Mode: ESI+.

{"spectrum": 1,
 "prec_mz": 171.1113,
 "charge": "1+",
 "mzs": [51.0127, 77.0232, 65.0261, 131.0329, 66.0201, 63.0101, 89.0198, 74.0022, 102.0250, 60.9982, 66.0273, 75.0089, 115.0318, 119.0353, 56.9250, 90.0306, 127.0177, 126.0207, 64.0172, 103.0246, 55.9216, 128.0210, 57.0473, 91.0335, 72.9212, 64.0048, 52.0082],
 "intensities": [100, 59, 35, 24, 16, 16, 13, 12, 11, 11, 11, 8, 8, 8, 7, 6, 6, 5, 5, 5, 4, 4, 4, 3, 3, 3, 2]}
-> Tentative composition C8H15N2O2+. This scan alone may not settle the call. Some main peaks are unassigned, so the spectrum may be mixed. Eluted at 1.0 min.

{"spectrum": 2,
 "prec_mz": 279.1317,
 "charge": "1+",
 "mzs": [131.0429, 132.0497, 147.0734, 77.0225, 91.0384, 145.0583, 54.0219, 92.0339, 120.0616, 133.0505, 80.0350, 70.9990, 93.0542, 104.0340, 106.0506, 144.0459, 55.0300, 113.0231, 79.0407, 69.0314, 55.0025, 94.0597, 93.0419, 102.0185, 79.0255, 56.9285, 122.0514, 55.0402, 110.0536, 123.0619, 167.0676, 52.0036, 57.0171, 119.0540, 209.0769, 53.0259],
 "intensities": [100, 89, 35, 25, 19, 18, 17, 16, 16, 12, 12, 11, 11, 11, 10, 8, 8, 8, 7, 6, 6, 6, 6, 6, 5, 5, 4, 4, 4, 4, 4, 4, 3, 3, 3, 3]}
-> Composition C14H19N2O4+; not identified further. This scan alone may not settle the call. Some main peaks are unassigned, so the spectrum may be mixed. Eluted at 1.0 min.

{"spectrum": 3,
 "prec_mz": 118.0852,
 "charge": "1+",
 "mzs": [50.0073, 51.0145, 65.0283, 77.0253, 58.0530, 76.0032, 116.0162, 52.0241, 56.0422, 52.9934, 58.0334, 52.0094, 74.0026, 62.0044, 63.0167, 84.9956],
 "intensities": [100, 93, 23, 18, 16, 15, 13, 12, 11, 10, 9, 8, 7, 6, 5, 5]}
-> Composition C5H12NO2+; not identified further. This scan alone may not settle the call. Some main peaks are unassigned, so the spectrum may be mixed. Eluted at 1.0 min.

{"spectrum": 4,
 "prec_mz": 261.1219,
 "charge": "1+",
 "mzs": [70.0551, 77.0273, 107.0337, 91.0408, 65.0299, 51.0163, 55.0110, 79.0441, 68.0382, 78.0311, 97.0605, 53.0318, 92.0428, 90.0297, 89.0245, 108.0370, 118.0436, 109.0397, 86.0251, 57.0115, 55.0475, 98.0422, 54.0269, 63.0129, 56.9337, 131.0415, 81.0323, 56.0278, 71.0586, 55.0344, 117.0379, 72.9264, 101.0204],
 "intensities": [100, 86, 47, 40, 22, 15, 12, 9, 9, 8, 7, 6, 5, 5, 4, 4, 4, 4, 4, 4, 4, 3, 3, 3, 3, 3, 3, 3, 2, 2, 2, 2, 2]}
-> Composition C14H17N2O3+; not identified further. This scan alone may not settle the call. Some main peaks are unassigned, so the spectrum may be mixed. Eluted at 1.0 min.

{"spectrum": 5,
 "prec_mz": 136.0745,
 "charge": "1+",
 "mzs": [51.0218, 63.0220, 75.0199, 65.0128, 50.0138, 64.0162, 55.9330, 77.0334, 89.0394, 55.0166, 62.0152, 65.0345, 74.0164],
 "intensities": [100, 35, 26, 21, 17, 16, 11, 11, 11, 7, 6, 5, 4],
 "annotation": ["C4H3+ (loss of C4H7NO)", "C5H3+ (loss of C3H7NO)", "", "", "", "", "", "", "C7H5+ (loss of CH5NO)", "C3H3O+ (loss of C5H7N)", "", "", ""]}
-> Tentative composition C8H10NO+. Confidence 0.50. Eluted at 1.0 min.

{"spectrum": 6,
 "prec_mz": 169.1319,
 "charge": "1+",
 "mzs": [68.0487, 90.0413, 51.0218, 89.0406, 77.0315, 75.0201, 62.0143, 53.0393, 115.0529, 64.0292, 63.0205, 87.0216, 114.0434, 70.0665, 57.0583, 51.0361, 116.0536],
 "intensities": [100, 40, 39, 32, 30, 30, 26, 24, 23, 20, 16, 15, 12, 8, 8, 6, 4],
 "annotation": ["C4H6N+", "", "C4H3+", "", "", "", "", "C4H5+", "", "", "", "", "", "C4H8N+ (loss of C5H9NO)", "", "", ""]}
-> Tentative composition C9H17N2O+. This ion alone may not settle the call. Confidence 0.76. Eluted at 1.0 min.

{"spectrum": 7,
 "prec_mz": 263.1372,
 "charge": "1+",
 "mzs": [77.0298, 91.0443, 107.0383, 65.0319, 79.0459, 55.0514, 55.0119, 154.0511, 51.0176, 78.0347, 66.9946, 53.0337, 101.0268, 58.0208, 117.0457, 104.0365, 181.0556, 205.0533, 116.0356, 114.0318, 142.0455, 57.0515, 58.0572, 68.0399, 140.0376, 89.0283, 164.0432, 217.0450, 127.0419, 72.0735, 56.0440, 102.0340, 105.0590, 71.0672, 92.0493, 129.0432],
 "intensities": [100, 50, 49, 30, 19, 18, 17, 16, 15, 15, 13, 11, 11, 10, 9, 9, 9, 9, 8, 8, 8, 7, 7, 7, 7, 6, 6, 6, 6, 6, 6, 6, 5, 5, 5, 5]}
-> Composition C14H19N2O3+; not identified further. This scan alone may not settle the call. Some main peaks are unassigned, so the spectrum may be mixed. Eluted at 1.1 min.

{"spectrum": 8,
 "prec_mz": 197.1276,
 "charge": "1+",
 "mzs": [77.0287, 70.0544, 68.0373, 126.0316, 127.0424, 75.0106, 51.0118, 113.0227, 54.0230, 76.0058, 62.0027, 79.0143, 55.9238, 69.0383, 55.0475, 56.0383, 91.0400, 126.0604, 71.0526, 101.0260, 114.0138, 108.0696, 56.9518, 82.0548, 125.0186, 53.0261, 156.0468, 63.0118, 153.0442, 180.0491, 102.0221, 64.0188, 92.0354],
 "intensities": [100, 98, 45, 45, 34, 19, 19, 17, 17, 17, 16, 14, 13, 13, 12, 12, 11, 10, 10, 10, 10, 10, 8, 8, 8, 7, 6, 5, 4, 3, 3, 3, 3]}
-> Tentative composition C10H17N2O2+. This scan alone may not settle the call. Some main peaks are unassigned, so the spectrum may be mixed. Eluted at 1.1 min.

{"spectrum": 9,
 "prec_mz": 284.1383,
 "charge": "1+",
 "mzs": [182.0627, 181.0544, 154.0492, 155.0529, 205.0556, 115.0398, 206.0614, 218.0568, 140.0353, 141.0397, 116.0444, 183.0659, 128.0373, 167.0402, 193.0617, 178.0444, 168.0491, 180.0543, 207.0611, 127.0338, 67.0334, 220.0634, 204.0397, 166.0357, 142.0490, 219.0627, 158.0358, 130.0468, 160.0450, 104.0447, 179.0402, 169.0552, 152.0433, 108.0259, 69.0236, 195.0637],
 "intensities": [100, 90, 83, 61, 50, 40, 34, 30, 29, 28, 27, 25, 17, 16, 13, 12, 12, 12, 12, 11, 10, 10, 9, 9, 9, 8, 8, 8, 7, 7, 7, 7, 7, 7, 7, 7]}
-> Composition C16H18N3O2+; not identified further. This scan alone may not settle the call. Some main peaks are unassigned, so the spectrum may be mixed. Eluted at 1.1 min.

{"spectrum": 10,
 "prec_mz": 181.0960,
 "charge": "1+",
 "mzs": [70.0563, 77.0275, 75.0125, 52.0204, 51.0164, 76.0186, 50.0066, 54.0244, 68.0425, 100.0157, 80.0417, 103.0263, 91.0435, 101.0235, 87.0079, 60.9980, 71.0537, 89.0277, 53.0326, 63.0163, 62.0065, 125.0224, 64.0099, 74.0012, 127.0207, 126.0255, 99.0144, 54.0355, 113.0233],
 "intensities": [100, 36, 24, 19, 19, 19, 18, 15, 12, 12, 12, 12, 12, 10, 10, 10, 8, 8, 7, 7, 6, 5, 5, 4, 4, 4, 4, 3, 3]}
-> Tentative composition C9H13N2O2+. This ion alone may not settle the call. Some main peaks are unassigned, so the spectrum may be mixed. Eluted at 1.1 min.

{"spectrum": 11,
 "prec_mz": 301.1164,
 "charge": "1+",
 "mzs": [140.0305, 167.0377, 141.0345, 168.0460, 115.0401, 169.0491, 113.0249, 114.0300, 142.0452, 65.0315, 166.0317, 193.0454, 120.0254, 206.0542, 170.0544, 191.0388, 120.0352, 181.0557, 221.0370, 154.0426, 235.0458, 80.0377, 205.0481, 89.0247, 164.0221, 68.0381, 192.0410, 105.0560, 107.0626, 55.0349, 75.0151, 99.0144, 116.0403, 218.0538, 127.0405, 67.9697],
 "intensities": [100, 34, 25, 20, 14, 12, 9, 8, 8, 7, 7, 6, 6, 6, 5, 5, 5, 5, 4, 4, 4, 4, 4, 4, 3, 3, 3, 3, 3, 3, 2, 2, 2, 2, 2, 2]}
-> Composition C16H17N2O4+; not identified further. This scan alone may not settle the call. Eluted at 1.1 min.

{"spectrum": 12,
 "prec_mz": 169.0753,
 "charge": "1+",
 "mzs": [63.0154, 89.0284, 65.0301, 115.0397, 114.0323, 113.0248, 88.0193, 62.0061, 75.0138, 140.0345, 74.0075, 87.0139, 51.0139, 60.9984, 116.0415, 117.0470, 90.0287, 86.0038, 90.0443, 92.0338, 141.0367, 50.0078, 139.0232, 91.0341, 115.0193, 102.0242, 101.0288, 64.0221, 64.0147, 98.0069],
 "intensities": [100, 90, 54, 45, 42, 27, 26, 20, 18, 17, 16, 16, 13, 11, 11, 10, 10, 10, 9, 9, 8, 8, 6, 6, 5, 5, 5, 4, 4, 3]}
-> Composition C11H9N2+; not identified further. This scan alone may not settle the call. Some main peaks are unassigned, so the spectrum may be mixed. Eluted at 1.1 min.

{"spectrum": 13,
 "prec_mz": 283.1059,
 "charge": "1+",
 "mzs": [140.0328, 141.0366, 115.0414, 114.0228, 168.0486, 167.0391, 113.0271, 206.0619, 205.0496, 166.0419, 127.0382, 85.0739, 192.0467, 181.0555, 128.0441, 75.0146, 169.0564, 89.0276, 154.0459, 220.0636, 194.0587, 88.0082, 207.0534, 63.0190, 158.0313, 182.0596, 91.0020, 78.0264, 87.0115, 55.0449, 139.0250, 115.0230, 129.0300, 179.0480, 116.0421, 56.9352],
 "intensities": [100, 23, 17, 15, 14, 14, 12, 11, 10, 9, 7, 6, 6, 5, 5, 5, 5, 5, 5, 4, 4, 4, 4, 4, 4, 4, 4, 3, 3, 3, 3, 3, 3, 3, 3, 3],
 "annotation": ["C6H6NO3+", "", "", "", "", "", "", "", "", "", "C6H7O3+", "", "", "", "", "", "", "", "", "", "C13H8NO+ (loss of C3H7NO2)", "", "C13H7N2O+ (loss of C3H8O2)", "", "", "", "", "", "", "", "", "", "", "", "", ""]}
-> Ion C16H15N2O3+, likely [M+H]+ of C16H14N2O3; structure open. Class: Harmala alkaloids. This scan alone may not settle the call. Confidence 0.90. Eluted at 1.1 min.

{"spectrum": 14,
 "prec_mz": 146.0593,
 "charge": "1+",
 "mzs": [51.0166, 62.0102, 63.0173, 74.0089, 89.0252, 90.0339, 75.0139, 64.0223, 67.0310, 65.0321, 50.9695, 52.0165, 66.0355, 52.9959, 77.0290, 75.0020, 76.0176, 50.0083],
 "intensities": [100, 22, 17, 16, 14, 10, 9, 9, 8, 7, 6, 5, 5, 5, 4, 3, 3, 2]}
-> Composition C9H8NO+; not identified further. Some main peaks are unassigned, so the spectrum may be mixed. Eluted at 1.1 min.

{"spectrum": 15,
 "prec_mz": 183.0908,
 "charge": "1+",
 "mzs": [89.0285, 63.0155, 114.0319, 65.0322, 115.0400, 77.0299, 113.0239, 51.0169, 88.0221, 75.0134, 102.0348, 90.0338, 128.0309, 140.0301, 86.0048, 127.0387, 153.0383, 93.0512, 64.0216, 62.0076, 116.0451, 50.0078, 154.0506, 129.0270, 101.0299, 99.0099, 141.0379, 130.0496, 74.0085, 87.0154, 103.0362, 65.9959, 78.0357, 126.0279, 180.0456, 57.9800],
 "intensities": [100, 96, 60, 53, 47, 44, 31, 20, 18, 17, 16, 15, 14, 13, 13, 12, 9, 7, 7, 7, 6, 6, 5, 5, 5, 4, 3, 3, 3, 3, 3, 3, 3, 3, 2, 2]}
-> Tentative composition C12H11N2+. This scan alone may not settle the call. Some main peaks are unassigned, so the spectrum may be mixed. Eluted at 1.2 min.

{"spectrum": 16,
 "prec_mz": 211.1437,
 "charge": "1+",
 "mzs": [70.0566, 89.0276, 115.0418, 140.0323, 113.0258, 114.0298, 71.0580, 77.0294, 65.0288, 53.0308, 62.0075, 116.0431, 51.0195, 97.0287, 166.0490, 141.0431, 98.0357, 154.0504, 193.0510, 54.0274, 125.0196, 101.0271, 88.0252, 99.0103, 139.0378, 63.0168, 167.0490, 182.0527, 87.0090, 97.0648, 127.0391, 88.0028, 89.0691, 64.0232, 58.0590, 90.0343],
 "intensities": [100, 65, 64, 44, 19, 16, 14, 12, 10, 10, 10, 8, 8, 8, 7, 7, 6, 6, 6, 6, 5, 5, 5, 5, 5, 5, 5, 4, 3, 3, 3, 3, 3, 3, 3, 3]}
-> Tentative composition C11H19N2O2+. This scan alone may not settle the call. Some main peaks are unassigned, so the spectrum may be mixed. Eluted at 1.2 min.

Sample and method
Species: Antarctic bacteria
MS platform: Agilent QTOF
Medium: YES
Treatment: sodium nitroprusside (SNP)
Project: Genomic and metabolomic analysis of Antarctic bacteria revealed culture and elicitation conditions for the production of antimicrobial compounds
